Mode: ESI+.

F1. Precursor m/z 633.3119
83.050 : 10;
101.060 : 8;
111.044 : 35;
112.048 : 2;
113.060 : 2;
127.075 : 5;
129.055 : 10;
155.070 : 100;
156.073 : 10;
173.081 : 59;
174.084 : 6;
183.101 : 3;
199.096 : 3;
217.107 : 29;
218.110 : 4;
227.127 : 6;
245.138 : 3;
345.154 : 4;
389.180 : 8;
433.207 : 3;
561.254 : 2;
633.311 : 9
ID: Best ion formula, uncertain: C30H49O14+. Observed at 319 s.
Fragment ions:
  633.311 = C30H49O14+ precursor
  389.180 = C18H29O9+
  345.154 = C16H25O8+
  227.127 = C12H19O4+
  217.107 = C10H17O5+
  173.081 = C8H13O4+
  129.055 = C6H9O3+
  127.075 = C7H11O2+
  111.044 = C6H7O2+
  101.060 = C5H9O2+
  83.050 = C5H7O+

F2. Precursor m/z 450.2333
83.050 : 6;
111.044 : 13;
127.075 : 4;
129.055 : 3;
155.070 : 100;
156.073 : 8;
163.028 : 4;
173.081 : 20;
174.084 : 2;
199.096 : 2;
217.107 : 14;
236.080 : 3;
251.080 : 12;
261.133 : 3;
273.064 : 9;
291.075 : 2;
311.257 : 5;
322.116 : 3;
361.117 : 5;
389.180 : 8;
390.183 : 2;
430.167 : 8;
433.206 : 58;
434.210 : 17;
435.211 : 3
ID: Likely 1,4,7,14,17,20-hexaoxacyclohexacosane-8,13,21,26-tetrone, O=C1CCCCC(=O)OCCOCCOC(=O)CCCCC(=O)OCCOCCO1 (C20H32O10, [M+NH4]+). Class: Carboxylic acids and derivatives. Observed at 335 s.
Structure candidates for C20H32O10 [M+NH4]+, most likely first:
  1,4,7,14,17,20-hexaoxacyclohexacosane-8,13,21,26-tetrone, O=C1CCCCC(=O)OCCOCCOC(=O)CCCCC(=O)OCCOCCO1 0.72
  other 0.28
Fragment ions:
  433.206 = C20H33O10+ (loss of NH3)
  389.180 = C18H29O9+ (loss of C2H7NO)
  217.107 = C10H17O5+
  173.081 = C8H13O4+
  127.075 = C7H11O2+
  111.044 = C6H7O2+
  83.050 = C5H7O+

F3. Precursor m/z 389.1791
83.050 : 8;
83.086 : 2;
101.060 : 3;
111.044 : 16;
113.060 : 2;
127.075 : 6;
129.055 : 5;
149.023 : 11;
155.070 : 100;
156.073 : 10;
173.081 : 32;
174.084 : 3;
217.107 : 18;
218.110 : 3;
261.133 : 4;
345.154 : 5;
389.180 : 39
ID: Tentatively 1,4,7,14,17-pentaoxacyclotricosane-8,13,18,23-tetrone, O=C1CCCCC(=O)OCCOC(=O)CCCCC(=O)OCCOCCO1 (C18H28O9, [M+H]+). Observed at 330 s.
Structure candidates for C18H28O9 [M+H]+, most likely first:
  1,4,7,14,17-pentaoxacyclotricosane-8,13,18,23-tetrone, O=C1CCCCC(=O)OCCOC(=O)CCCCC(=O)OCCOCCO1 0.65
  other 0.35
Fragment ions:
  389.180 = C18H29O9+ precursor
  345.154 = C16H25O8+ (loss of C2H4O)
  261.133 = C12H21O6+
  217.107 = C10H17O5+
  173.081 = C8H13O4+
  149.023 = C8H5O3+
  129.055 = C6H9O3+
  127.075 = C7H11O2+
  111.044 = C6H7O2+
  83.050 = C5H7O+

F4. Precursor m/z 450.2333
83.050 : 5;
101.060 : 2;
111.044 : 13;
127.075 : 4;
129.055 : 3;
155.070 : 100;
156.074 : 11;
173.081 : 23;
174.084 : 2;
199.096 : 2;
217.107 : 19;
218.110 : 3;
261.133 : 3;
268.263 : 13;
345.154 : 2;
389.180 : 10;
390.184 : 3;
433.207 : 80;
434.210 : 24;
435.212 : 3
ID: Likely 1,4,7,14,17,20-hexaoxacyclohexacosane-8,13,21,26-tetrone, O=C1CCCCC(=O)OCCOCCOC(=O)CCCCC(=O)OCCOCCO1 (C20H32O10, [M+NH4]+). Class: Carboxylic acids and derivatives. Observed at 319 s.
Structure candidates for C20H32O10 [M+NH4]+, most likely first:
  1,4,7,14,17,20-hexaoxacyclohexacosane-8,13,21,26-tetrone, O=C1CCCCC(=O)OCCOCCOC(=O)CCCCC(=O)OCCOCCO1 0.74
  other 0.26
Fragment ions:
  433.207 = C20H33O10+ (loss of NH3)
  389.180 = C18H29O9+ (loss of C2H7NO)
  217.107 = C10H17O5+
  173.081 = C8H13O4+
  111.044 = C6H7O2+
  83.050 = C5H7O+

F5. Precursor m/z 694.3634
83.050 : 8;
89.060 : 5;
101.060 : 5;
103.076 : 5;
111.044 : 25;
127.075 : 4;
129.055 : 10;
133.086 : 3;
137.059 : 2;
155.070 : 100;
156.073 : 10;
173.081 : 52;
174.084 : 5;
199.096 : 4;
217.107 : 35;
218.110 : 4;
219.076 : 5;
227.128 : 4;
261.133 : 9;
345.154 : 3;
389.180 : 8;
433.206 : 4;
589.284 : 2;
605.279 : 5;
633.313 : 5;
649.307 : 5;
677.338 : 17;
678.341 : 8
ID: Best ion formula, uncertain: C32H56NO15+. Observed at 322 s.
Fragment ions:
  677.338 = C32H53O15+ (loss of NH3)
  649.307 = C30H49O15+ (loss of C2H7N)
  633.313 = C30H49O14+ (loss of C2H7NO)
  605.279 = C28H45O14+ (loss of C4H11NO)
  433.206 = C20H33O10+
  389.180 = C18H29O9+
  261.133 = C12H21O6+
  217.107 = C10H17O5+
  173.081 = C8H13O4+
  129.055 = C6H9O3+
  111.044 = C6H7O2+
  103.076 = C5H11O2+
  101.060 = C5H9O2+
  89.060 = C4H9O2+
  83.050 = C5H7O+

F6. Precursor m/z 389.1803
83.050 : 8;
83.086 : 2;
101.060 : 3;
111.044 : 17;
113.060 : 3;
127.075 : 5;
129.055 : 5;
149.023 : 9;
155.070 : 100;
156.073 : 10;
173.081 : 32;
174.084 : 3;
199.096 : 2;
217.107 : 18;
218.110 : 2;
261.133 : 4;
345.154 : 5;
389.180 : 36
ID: Tentatively 1,4,7,14,17-pentaoxacyclotricosane-8,13,18,23-tetrone, O=C1CCCCC(=O)OCCOC(=O)CCCCC(=O)OCCOCCO1 (C18H28O9, [M+H]+). Observed at 324 s.
Structure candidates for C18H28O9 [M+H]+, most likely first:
  1,4,7,14,17-pentaoxacyclotricosane-8,13,18,23-tetrone, O=C1CCCCC(=O)OCCOC(=O)CCCCC(=O)OCCOCCO1 0.65
  other 0.35
Fragment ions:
  389.180 = C18H29O9+ precursor
  345.154 = C16H25O8+ (loss of C2H4O)
  217.107 = C10H17O5+
  173.081 = C8H13O4+
  149.023 = C8H5O3+
  129.055 = C6H9O3+
  127.075 = C7H11O2+
  111.044 = C6H7O2+
  83.050 = C5H7O+

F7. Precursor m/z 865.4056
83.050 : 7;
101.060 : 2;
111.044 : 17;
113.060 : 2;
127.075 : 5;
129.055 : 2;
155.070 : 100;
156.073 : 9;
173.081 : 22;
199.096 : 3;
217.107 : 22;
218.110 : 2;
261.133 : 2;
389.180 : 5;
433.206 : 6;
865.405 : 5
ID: Best ion formula, uncertain: C40H65O20+. Observed at 327 s.
Fragment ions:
  865.405 = C40H65O20+ precursor
  217.107 = C10H17O5+
  173.081 = C8H13O4+
  127.075 = C7H11O2+
  111.044 = C6H7O2+
  83.050 = C5H7O+

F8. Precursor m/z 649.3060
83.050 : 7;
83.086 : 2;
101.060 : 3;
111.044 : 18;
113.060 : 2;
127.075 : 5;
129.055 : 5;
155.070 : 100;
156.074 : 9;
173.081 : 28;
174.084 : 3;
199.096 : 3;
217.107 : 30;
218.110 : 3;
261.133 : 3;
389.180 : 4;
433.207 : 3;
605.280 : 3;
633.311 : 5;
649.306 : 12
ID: Best ion formula, uncertain: C30H49O15+. Observed at 337 s.
Structure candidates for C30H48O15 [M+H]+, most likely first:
  O=C1CCCCC(=O)OCCOCCOC(=O)CCCCC(=O)OCCOCCOC(=O)CCCCC(=O)OCCOCCO1 (in silico) 0.22
  other 0.78
Fragment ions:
  649.306 = C30H49O15+ precursor
  389.180 = C18H29O9+
  217.107 = C10H17O5+
  173.081 = C8H13O4+
  129.055 = C6H9O3+
  127.075 = C7H11O2+
  111.044 = C6H7O2+
  83.050 = C5H7O+

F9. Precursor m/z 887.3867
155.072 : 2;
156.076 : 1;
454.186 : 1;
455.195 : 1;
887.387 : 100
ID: Best ion formula, uncertain: C40H64NaO20+. A better scan would help confirm this. Observed at 327 s.

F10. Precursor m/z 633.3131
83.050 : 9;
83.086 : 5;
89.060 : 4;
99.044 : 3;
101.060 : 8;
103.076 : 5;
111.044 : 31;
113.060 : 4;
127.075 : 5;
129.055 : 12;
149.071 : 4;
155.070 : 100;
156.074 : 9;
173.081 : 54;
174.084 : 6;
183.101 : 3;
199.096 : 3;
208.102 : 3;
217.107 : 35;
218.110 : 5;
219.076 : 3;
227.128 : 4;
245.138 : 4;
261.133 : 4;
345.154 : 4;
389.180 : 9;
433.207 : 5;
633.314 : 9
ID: Best ion formula, uncertain: C30H49O14+. Observed at 335 s.
Fragment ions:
  633.314 = C30H49O14+ precursor
  433.207 = C20H33O10+
  389.180 = C18H29O9+
  345.154 = C16H25O8+
  217.107 = C10H17O5+
  173.081 = C8H13O4+
  129.055 = C6H9O3+
  127.075 = C7H11O2+
  111.044 = C6H7O2+
  103.076 = C5H11O2+
  101.060 = C5H9O2+
  83.086 = C6H11+
  83.050 = C5H7O+

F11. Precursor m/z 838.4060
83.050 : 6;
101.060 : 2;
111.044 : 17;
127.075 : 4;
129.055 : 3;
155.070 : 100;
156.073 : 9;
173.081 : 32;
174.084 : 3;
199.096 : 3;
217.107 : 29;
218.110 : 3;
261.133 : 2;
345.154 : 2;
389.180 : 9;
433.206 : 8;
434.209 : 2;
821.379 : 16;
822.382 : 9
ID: C38H64NO19+; most likely C38H60O19 as [M+NH4]+. No structure assigned. Observed at 333 s.
Fragment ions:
  822.382 = C37H60NO19+ (loss of CH4)
  821.379 = C38H61O19+ (loss of NH3)
  389.180 = C18H29O9+
  217.107 = C10H17O5+
  173.081 = C8H13O4+
  111.044 = C6H7O2+
  83.050 = C5H7O+

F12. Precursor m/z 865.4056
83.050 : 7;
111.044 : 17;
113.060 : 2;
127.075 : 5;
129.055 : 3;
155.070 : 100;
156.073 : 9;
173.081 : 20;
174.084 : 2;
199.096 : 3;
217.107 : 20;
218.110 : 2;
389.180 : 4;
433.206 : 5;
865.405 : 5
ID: Best ion formula, uncertain: C40H65O20+. Observed at 333 s.
Fragment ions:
  865.405 = C40H65O20+ precursor
  217.107 = C10H17O5+
  173.081 = C8H13O4+
  127.075 = C7H11O2+
  111.044 = C6H7O2+
  83.050 = C5H7O+

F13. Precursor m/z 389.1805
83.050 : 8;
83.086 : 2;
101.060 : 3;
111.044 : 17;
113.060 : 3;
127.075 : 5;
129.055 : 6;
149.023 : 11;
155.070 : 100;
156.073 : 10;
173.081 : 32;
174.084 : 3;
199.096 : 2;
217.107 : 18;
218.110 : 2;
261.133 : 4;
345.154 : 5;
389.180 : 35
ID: Tentatively 1,4,7,14,17-pentaoxacyclotricosane-8,13,18,23-tetrone, O=C1CCCCC(=O)OCCOC(=O)CCCCC(=O)OCCOCCO1 (C18H28O9, [M+H]+). Observed at 336 s.
Structure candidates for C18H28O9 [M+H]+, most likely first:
  1,4,7,14,17-pentaoxacyclotricosane-8,13,18,23-tetrone, O=C1CCCCC(=O)OCCOC(=O)CCCCC(=O)OCCOCCO1 0.65
  other 0.35
Fragment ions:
  389.180 = C18H29O9+ precursor
  345.154 = C16H25O8+ (loss of C2H4O)
  217.107 = C10H17O5+
  173.081 = C8H13O4+
  149.023 = C8H5O3+
  129.055 = C6H9O3+
  127.075 = C7H11O2+
  111.044 = C6H7O2+
  83.050 = C5H7O+

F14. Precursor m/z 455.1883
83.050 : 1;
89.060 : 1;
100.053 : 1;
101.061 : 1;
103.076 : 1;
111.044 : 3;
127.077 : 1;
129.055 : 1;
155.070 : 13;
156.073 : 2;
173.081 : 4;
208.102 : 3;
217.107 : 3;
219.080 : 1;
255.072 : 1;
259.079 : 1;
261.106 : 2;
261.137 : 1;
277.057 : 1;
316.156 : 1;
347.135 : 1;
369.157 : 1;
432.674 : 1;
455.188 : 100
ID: Tentatively Lactone G (AA-DEG), O=C1CCCCC(=O)OCCOCCO1 (C10H16O5, [2M+Na]+). Another ion of the same compound would help confirm this. Observed at 326 s.
Fragment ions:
  455.188 = C20H32NaO10+ precursor
  277.057 = C10H13O9+
  261.137 = C12H21O6+
  259.079 = C9H16NaO7+
  255.072 = C8H15O9+
  129.055 = C6H9O3+
  127.077 = C7H11O2+
  111.044 = C6H7O2+
  103.076 = C5H11O2+
  101.061 = C5H9O2+
  89.060 = C4H9O2+
  83.050 = C5H7O+

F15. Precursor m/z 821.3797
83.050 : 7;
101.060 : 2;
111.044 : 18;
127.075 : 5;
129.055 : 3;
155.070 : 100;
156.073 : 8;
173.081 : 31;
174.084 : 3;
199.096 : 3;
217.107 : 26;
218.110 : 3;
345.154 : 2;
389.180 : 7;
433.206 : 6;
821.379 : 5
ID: Best ion formula, uncertain: C38H61O19+. Observed at 333 s.
Structure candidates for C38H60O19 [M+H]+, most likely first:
  O=C1CCCCC(=O)OCCOCCOC(=O)CCCCC(=O)OCCOC(=O)CCCCC(=O)OCCOCCOC(=O)CCCCC(=O)OCCOCCO1 (in silico) 0.18
  other 0.82
Fragment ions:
  821.379 = C38H61O19+ precursor
  217.107 = C10H17O5+
  173.081 = C8H13O4+
  127.075 = C7H11O2+
  111.044 = C6H7O2+
  83.050 = C5H7O+

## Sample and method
Species: Homo sapiens
Instrument: Q Exactive
Study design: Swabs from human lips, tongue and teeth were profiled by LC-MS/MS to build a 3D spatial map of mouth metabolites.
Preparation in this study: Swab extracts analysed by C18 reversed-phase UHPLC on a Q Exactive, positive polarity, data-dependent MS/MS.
Material: mouth swab
Method: C18 RP-UHPLC, Q Exactive, positive mode
Dataset: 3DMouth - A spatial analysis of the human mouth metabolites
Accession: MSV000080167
